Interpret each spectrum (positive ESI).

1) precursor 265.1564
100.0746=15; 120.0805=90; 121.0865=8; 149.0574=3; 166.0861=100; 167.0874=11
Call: By mass alone: 166.0861 C9H12NO2+, 120.0805 C8H10N+. Often a marker: 120.0805 (phenylalanine immonium); isomers are possible. RT = 0.7 min

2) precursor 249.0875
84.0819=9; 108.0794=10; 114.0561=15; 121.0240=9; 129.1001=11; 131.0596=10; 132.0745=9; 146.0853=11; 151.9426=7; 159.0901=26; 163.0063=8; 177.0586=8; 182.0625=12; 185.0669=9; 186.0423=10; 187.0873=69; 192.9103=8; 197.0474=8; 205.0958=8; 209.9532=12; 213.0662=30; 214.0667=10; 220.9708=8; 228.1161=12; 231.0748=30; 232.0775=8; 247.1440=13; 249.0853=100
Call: Ion formula probably C12H13N2O4+. RT = 2.1 min

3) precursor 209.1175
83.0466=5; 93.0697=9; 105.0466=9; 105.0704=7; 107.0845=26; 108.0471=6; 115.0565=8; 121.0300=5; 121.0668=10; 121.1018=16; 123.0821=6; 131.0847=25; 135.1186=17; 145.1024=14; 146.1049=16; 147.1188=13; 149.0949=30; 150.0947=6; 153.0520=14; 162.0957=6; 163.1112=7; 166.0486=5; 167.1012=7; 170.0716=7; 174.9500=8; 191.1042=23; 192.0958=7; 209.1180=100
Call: Composition C12H17O3+; not identified further. This scan alone may not settle the call. RT = 2.6 min

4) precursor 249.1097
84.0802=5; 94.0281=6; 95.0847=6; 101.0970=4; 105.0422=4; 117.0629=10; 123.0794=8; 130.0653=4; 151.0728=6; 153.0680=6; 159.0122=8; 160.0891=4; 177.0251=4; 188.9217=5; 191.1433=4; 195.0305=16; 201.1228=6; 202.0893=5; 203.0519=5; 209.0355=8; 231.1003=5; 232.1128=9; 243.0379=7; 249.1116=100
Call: By mass alone: 130.0653 C9H8N+, 84.0802 C5H10N+. Often a marker: 130.0653 (indole methylene), 84.0802 (lysine or pipecolate immonium); isomers are possible. RT = 2.6 min

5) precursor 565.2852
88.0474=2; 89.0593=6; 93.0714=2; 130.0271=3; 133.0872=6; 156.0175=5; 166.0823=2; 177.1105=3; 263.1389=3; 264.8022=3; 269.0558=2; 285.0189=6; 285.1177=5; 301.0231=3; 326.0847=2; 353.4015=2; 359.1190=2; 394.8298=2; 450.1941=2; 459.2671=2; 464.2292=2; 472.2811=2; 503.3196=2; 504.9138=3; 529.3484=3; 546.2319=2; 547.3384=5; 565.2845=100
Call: Ion formula probably C24H46NaO13+. Another ion of the same compound would help confirm this. RT = 2.8 min

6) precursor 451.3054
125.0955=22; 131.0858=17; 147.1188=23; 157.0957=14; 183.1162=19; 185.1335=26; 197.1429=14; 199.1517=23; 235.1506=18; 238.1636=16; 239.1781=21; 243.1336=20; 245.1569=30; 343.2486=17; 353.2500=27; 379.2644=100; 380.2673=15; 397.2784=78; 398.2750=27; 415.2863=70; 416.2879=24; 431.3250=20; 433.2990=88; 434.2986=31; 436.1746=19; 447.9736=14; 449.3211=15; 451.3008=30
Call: Composition C26H43O6+; not identified further. RT = 4.0 min

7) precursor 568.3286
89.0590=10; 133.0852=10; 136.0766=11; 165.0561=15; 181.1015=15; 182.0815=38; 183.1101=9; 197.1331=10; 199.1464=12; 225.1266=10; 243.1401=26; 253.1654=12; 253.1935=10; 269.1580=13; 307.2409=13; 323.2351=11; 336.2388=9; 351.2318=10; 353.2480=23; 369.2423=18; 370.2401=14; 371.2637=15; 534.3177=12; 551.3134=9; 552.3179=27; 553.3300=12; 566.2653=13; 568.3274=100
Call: Ion formula probably C33H46NO7+. This scan alone may not settle the call. RT = 4.2 min

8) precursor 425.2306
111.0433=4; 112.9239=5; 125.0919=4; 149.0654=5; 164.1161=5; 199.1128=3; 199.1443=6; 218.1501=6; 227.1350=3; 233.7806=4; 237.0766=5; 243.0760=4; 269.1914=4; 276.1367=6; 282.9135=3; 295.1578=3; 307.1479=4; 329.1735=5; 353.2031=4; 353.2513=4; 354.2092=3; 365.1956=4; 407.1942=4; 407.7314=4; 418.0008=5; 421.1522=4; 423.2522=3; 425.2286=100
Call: Composition C24H34NaO5+; not identified further. Another ion of the same compound would help confirm this. RT = 4.2 min

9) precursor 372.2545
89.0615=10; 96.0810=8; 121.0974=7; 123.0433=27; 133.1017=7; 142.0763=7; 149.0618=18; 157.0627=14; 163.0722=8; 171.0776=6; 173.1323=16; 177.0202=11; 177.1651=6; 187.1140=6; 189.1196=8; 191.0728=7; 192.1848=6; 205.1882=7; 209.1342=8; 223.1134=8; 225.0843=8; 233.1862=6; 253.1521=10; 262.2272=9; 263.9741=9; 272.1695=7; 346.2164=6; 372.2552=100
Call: By mass alone: 173.1323 C13H17+, 121.0974 C4H13N2O2+, 96.0810 C6H10N+. RT = 5.7 min

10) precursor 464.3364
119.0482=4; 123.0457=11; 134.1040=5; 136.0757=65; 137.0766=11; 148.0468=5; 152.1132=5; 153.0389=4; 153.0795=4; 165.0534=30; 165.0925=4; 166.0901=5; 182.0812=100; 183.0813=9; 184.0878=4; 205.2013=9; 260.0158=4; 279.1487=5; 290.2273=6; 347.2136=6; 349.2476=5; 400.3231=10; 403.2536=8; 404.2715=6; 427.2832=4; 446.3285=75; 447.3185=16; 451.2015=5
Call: Likely formula C27H45NO5 ([M+H]+, ion C27H46NO5+). Class: Carboxylic acids and derivatives. RT = 6.0 min.
Candidates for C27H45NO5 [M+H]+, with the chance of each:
- CCCCCCCCCCCCCCCC(O)CC(=O)NC(Cc1ccc(O)cc1)C(=O)O (in silico): 11%
- CCCCCCCC(O)CCCCCCCCCC(=O)NC(Cc1ccc(O)cc1)C(=O)O (in silico): 4%
- something else: 85%
Assigned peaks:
- 182.0812 C9H12NO3+
- 165.0534 C9H9O3+
- 136.0757 C8H10NO+
- 119.0482 C8H7O+

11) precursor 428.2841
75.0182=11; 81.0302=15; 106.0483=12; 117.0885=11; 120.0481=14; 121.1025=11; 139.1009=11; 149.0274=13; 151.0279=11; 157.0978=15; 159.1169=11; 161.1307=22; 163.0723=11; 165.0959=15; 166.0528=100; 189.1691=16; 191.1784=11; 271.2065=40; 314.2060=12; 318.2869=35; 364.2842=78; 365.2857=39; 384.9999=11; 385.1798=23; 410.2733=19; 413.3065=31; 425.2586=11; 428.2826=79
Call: Composition C23H42NO4S+; not identified further. This scan alone may not settle the call. RT = 6.0 min

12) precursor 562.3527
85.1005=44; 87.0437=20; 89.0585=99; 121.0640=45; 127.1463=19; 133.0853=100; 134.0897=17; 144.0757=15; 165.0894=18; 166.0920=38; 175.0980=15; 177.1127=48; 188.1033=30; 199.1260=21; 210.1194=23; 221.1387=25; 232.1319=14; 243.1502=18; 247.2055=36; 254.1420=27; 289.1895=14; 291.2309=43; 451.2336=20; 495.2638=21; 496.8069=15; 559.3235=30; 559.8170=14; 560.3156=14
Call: By mass alone: 133.0853 C6H13O3+, 87.0437 C4H7O2+, 85.1005 C6H13+. Often a marker: 133.0853 (polyethylene glycol unit); isomers are possible. RT = 6.3 min

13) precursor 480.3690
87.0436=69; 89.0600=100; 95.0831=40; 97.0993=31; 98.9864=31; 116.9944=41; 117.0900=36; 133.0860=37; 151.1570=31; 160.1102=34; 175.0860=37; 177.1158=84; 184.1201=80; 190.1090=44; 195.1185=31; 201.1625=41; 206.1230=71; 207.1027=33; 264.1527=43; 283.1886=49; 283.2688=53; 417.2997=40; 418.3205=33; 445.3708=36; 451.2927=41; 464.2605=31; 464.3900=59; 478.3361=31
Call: Ion formula probably C28H50NO5+. RT = 8.1 min

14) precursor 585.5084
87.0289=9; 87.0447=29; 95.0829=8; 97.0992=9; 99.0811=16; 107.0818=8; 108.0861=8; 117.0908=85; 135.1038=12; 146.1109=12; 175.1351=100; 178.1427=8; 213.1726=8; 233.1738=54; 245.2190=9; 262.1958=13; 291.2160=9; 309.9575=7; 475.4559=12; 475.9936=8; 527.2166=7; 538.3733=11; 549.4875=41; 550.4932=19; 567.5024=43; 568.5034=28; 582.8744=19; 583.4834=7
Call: Ion formula probably C35H69O6+. This scan alone may not settle the call. RT = 9.3 min.
Assigned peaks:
- 549.4875 C35H65O4+ (2 H2O lost)
- 291.2160 C15H31O5+
- 233.1738 C12H25O4+
- 117.0908 C6H13O2+
- 99.0811 C6H11O+
- 87.0447 C4H7O2+

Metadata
Species: Homo sapiens
Instrument: maXis impact HD
Sample: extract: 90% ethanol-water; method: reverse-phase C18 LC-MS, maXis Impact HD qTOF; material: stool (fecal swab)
Study: American Gut Phase 1 - Metabolomics
Keywords: human, stool, fecal, metabolome
